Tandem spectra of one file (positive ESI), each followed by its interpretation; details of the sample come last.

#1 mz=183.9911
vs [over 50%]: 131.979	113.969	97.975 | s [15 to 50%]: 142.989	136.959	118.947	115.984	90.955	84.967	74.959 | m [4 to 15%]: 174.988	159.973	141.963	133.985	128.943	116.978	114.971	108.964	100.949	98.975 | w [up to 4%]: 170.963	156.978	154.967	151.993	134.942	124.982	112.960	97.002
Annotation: Likely inorganic or metal-containing ion. Estimated probability 0.80. RT 10.5 min.

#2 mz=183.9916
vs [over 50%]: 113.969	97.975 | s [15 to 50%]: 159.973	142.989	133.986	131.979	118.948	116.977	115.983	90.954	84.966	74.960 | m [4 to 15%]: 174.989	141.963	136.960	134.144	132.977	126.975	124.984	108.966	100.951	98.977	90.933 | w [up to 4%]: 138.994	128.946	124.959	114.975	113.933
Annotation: Likely inorganic or metal-containing ion. Estimated probability 0.80. RT 10.5 min.

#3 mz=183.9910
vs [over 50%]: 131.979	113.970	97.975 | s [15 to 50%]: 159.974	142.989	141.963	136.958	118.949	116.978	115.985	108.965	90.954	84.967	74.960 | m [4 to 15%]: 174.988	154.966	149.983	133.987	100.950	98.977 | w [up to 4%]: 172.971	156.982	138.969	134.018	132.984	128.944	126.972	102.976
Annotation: Likely inorganic or metal-containing ion. Estimated probability 0.80. RT 10.5 min.

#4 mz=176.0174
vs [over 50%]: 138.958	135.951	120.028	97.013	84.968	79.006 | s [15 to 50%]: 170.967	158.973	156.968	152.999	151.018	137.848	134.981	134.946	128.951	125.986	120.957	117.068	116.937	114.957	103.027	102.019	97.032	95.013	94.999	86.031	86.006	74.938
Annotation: No annotation. RT 10.5 min.

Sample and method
Sample origin: Mus musculus
Acquired on: impact
Preparation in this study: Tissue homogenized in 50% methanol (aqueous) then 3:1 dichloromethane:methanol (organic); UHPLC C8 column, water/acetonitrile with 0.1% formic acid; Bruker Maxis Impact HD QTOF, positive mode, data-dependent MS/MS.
Sample: extract: organic (dichloromethane:methanol 3:1); treatment: uninfected control; material: ear tissue, lesion site or matched center; time: 8 weeks post-infection
Data set: Leishmania major ear infection Apr 2017
Tags: cutaneous leishmaniasis, ear
Accession: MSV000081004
